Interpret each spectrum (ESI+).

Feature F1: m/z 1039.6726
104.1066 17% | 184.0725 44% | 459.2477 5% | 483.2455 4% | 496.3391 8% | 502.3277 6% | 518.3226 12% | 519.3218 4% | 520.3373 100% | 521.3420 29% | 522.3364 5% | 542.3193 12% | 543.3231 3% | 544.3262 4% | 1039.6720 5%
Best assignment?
Tentative composition C52H101N2O14P2+. Much of the strong signal is not assigned to this ion. Retention time: 5.8 min.

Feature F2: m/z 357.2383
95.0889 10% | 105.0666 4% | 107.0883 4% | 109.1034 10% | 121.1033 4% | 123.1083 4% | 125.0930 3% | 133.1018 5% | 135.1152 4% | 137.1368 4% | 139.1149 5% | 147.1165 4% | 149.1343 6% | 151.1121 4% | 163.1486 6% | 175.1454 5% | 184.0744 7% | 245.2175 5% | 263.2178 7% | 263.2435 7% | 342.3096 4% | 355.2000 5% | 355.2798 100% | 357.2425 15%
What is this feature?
Tentative composition C23H33O3+. This scan alone may not settle the call. Much of the strong signal is not assigned to this ion. Retention time: 6.9 min.

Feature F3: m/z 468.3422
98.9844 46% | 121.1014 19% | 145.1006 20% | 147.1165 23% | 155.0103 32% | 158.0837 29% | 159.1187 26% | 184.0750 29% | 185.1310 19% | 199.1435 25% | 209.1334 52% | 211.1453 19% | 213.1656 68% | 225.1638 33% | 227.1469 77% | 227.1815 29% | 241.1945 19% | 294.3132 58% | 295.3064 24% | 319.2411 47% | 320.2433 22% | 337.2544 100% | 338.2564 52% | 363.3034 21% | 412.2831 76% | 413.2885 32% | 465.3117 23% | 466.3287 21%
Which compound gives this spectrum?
Tentative composition C23H51NO6P+. This scan alone may not settle the call. Retention time: 6.5 min.
Peak formulas, by exact mass: 98.9844: H4O4P+; 121.1014: C9H13+; 145.1006: C11H13+; 147.1165: C11H15+; 155.0103: C3H8O5P+; 185.1310: C14H17+; 209.1334: C16H17+; 211.1453: C9H24O3P+; 225.1638: C17H21+; 241.1945: C18H25+; 294.3132: C20H40N+; 319.2411: C17H36O3P+; 363.3034: C20H44O3P+; 412.2831: C19H43NO6P+ loss of C4H8

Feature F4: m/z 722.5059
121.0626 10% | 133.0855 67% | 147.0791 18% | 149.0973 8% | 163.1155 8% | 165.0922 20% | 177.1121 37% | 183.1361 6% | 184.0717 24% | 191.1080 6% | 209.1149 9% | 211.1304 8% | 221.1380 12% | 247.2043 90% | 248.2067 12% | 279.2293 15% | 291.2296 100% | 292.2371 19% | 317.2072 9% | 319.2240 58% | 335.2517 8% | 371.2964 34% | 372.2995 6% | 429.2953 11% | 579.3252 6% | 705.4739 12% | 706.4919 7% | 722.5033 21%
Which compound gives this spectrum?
[M+NH4]+ of C37H68O12; a weak lead is CCCCCCCCCc1ccc(OCCOCCOCCOCCOCCOCCOCCOCCOCCOCCOCCO)cc1 or something close to it. Retention time: 6.5 min.
Possible structures for C37H68O12 [M+NH4]+ (probability): CCCCCCCCCc1ccc(OCCOCCOCCOCCOCCOCCOCCOCCOCCOCCOCCO)cc1 26%; CCCCCCC(C)(C)c1ccc(OCCOCCOCCOCCOCCOCCOCCOCCOCCOCCOCCO)cc1 14%; CCC(C)CCC(CC)c1ccc(OCCOCCOCCOCCOCCOCCOCCOCCOCCOCCOCCO)cc1 3%; other 57%
Peak formulas, by exact mass: 133.0855: C6H13O3+; 147.0791: C10H11O+; 177.1121: C8H17O4+; 183.1361: C11H19O2+; 221.1380: C10H21O5+; 247.2043: C17H27O+; 279.2293: C18H31O2+; 291.2296: C19H31O2+; 319.2240: C20H31O3+; 371.2964: C25H39O2+; 705.4739: C37H69O12+ loss of NH3; 722.5033: precursor

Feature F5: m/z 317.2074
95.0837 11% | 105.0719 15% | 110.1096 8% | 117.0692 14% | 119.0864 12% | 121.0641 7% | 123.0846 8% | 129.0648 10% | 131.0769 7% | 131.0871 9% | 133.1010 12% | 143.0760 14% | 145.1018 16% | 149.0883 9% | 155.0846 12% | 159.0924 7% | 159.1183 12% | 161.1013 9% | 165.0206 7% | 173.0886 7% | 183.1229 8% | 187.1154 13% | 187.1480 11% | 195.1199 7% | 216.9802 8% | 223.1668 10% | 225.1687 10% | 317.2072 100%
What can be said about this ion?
Tentative composition C18H30NaO3+. Retention time: 6.2 min.

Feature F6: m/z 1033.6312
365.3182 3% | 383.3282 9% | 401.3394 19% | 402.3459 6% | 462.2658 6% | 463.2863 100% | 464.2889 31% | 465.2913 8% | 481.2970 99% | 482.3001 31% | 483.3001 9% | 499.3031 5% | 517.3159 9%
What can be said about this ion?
Tentative composition C54H97O14S2+. Likely class: Steroids and steroid derivatives. Retention time: 5.4 min.
Peak formulas, by exact mass: 383.3282: C27H43O+; 401.3394: C27H45O2+

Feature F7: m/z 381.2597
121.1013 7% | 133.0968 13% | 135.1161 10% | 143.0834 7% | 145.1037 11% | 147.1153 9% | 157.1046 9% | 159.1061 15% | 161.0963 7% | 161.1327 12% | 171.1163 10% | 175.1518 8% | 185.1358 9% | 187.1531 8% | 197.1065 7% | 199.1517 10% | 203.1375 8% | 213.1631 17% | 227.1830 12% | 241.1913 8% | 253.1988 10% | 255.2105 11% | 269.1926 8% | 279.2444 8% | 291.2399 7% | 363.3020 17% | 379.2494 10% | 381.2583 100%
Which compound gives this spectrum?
Tentative composition C20H38NaO5+. This ion alone may not settle the call. Retention time: 5.7 min.

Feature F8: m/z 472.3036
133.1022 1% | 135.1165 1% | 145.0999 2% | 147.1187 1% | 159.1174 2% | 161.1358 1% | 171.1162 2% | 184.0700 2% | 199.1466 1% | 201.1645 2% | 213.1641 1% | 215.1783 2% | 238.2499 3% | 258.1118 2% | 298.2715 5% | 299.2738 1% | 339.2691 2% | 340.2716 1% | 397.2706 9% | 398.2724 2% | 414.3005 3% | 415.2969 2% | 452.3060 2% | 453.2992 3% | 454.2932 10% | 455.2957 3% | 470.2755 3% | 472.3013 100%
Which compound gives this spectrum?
[M+Na]+ of C26H43NO5; a weak lead is glycodeoxycholic acid, CC(CCC(=O)NCC(=O)O)C1CCC2C3CCC4CC(O)CCC4(C)C3CC(O)C12C or something close to it. Likely class: Steroids and steroid derivatives. Retention time: 5.2 min.
Possible structures for C26H43NO5 [M+Na]+ (probability): glycodeoxycholic acid, CC(CCC(=O)NCC(=O)O)C1CCC2C3CCC4CC(O)CCC4(C)C3CC(O)C12C 28%; other 72%
Peak formulas, by exact mass: 133.1022: C10H13+; 135.1165: C10H15+; 145.0999: C11H13+; 159.1174: C12H15+; 171.1162: C13H15+; 201.1645: C15H21+; 213.1641: C16H21+; 298.2715: C18H36NO2+; 339.2691: C24H35O+; 397.2706: C24H38NaO3+ loss of C2H5NO2; 454.2932: C26H41NNaO4+ loss of H2O; 472.3013: precursor

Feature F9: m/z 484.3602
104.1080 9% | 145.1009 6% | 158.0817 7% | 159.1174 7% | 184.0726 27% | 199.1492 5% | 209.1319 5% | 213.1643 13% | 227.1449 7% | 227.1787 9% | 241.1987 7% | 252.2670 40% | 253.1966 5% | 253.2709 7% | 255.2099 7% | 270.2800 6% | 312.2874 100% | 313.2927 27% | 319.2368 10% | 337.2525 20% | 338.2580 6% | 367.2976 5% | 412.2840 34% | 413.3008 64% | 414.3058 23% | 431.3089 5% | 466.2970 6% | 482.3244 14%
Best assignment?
Tentative composition C27H50NO6+. This scan alone may not settle the call. Retention time: 5.3 min.
Peak formulas, by exact mass: 145.1009: C11H13+; 158.0817: C7H12NO3+; 159.1174: C12H15+; 199.1492: C15H19+; 209.1319: C16H17+; 213.1643: C16H21+; 227.1787: C17H23+; 252.2670: C17H34N+; 253.1966: C19H25+; 255.2099: C19H27+; 270.2800: C17H36NO+; 312.2874: C19H38NO2+; 337.2525: C24H33O+; 367.2976: C26H39O+

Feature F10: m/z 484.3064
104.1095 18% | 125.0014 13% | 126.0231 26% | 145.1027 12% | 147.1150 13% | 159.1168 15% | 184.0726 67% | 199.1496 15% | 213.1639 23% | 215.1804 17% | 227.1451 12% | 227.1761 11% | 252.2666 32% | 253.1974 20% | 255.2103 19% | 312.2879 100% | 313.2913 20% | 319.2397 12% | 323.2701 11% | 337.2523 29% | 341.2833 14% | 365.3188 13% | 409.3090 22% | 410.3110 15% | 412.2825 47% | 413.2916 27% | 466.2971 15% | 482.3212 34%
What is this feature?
Losses from the precursor: H2O to 466.2971. By mass alone: 159.1168 C12H15+. Retention time: 5.3 min.

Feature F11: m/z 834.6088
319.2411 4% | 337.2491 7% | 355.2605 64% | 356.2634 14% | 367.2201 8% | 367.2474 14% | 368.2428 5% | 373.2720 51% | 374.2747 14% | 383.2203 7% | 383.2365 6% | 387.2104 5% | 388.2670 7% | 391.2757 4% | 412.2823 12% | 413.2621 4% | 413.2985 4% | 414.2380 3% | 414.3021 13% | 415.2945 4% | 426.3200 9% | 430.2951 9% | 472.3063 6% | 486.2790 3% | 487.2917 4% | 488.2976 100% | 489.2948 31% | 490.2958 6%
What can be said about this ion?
Tentative composition C48H84NO10+. This ion alone may not settle the call. Retention time: 5.0 min.
Peak formulas, by exact mass: 319.2411: C24H31+; 355.2605: C24H35O2+; 367.2474: C21H35O5+; 368.2428: C20H34NO5+; 373.2720: C24H37O3+; 383.2203: C24H31O4+; 383.2365: C28H31O+; 387.2104: C30H27+; 388.2670: C20H38NO6+; 412.2823: C26H38NO3+; 414.3021: C26H40NO3+; 426.3200: C24H44NO5+; 430.2951: C26H40NO4+; 472.3063: C28H42NO5+; 488.2976: C28H42NO6+

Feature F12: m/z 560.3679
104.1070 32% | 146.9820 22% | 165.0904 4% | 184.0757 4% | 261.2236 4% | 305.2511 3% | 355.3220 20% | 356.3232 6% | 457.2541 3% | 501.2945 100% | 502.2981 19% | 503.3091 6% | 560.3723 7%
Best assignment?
Tentatively the lipid LPC 19:0 (C27H56NO7P, [M+Na]+). Retention time: 6.7 min.
Peak formulas, by exact mass: 104.1070: C5H14NO+; 146.9820: C2H5NaO4P+; 184.0757: C12H10NO+; 355.3220: C22H43O3+; 501.2945: C24H47NaO7P+ loss of C3H9N; 503.3091: C24H49NaO7P+ loss of C3H7N; 560.3723: precursor

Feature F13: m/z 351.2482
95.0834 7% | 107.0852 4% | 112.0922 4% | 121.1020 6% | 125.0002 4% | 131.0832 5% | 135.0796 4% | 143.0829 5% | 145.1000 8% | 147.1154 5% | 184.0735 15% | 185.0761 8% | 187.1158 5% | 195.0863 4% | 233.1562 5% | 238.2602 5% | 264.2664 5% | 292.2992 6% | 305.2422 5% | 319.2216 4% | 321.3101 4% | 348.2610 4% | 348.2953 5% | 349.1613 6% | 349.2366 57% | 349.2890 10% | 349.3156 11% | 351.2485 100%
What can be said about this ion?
By mass alone: 121.1020 C9H13+, 107.0852 C8H11+. Retention time: 6.2 min.

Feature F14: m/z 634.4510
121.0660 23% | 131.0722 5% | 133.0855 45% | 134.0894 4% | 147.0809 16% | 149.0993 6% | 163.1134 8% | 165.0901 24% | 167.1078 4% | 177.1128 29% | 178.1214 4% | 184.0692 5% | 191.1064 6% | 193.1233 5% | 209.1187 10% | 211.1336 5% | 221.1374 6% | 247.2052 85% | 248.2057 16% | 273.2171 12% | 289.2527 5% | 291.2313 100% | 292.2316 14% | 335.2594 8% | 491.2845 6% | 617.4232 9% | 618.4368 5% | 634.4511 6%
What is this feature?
[M+NH4]+ of C33H60O10; best candidate, uncertain: Nonoxynol-9, CCCCCCCCCc1ccc(OCCOCCOCCOCCOCCOCCOCCOCCOCCO)cc1. Retention time: 6.5 min.
Possible structures for C33H60O10 [M+NH4]+ (probability): Nonoxynol-9, CCCCCCCCCc1ccc(OCCOCCOCCOCCOCCOCCOCCOCCOCCO)cc1 53%; CCC(C)CCC(CC)c1ccc(OCCOCCOCCOCCOCCOCCOCCOCCOCCO)cc1 7%; CCC(C)CC(C)(CC)c1ccc(OCCOCCOCCOCCOCCOCCOCCOCCOCCO)cc1 6%; CCCCCCC(C)(C)c1ccc(OCCOCCOCCOCCOCCOCCOCCOCCOCCO)cc1 5%; other 29%
Peak formulas, by exact mass: 133.0855: C6H13O3+; 147.0809: C10H11O+; 165.0901: C10H13O2+; 177.1128: C8H17O4+; 191.1064: C12H15O2+; 193.1233: C12H17O2+; 211.1336: C12H19O3+; 221.1374: C10H21O5+; 247.2052: C17H27O+; 289.2527: C20H33O+; 291.2313: C19H31O2+; 335.2594: C21H35O3+; 491.2845: C24H43O10+; 617.4232: C33H61O10+ loss of NH3; 634.4511: precursor

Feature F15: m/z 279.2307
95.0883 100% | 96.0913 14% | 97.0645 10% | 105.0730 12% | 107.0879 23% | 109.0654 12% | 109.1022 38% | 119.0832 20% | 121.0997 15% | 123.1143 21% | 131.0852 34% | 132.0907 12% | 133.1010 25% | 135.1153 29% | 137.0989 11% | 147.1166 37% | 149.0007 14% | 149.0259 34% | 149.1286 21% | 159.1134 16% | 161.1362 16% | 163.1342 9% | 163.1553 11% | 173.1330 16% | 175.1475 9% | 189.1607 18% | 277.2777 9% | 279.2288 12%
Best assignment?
The ion is C18H31O2+. This scan alone may not settle the call. Much of the strong signal is not assigned to this ion. Retention time: 6.8 min.

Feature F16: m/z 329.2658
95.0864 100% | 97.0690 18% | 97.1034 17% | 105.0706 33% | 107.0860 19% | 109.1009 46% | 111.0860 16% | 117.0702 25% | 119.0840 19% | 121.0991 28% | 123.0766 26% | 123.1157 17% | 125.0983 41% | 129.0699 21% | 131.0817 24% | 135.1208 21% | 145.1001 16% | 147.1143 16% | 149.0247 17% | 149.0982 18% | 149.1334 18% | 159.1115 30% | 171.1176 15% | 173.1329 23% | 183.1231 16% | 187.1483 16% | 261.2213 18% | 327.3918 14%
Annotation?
Tentative composition C19H37O4+. Retention time: 6.4 min.

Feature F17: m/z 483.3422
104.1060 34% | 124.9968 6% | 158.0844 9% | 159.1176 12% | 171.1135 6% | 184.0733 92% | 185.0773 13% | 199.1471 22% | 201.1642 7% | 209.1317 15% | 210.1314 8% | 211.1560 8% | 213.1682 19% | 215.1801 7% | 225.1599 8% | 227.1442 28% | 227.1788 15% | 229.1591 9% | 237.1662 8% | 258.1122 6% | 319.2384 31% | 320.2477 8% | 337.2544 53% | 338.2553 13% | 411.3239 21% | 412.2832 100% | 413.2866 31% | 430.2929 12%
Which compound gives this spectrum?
By mass alone: 159.1176 C12H15+, 104.1060 C5H14NO+. Possible markers: 104.1060 (choline). Retention time: 5.9 min.

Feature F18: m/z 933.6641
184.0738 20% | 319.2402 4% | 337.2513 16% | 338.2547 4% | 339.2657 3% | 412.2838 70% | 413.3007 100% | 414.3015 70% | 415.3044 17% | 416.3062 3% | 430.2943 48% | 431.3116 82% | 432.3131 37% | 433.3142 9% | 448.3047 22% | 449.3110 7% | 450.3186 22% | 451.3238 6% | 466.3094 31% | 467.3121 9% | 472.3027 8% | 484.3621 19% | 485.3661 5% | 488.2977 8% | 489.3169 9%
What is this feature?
The ion is C54H93O12+. Likely class: Steroids and steroid derivatives. Retention time: 5.2 min.
Possible structures for C27H46O6 [2M+H]+ (probability): CC(CCC(O)C(C)C(=O)O)C1CCC2C3C(O)CC4CC(O)CCC4(C)C3CC(O)C12C 30%; CC(CCCC(C)(O)C(=O)O)C1CCC2C3C(O)CC4CC(O)CCC4(C)C3CC(O)C12C 8%; CC(CCCC(CO)C(=O)O)C1CCC2C3C(O)CC4CC(O)CCC4(C)C3CC(O)C12C 6%; CC(CCCC(C)C1C(O)CC2C3C(O)CC4CC(O)CCC4(C)C3CC(O)C21C)C(=O)O 4%; other 52%
Peak formulas, by exact mass: 337.2513: C24H33O+; 431.3116: C27H43O4+

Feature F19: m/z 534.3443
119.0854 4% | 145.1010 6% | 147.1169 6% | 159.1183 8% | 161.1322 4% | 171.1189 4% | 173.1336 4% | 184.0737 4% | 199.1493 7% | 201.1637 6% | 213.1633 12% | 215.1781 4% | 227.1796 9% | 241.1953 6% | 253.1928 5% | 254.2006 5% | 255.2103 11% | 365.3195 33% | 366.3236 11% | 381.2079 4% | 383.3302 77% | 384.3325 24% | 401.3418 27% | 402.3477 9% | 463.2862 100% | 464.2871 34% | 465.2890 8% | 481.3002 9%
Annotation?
Tentative composition C27H52NO7S+. Retention time: 5.4 min.

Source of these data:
Source given for the study: animalia
Acquired on: maXis
Preparation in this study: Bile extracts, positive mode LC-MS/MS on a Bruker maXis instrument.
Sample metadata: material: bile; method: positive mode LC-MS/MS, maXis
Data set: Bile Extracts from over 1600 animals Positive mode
Tags: Bile Acids, Animals, Bile Salts
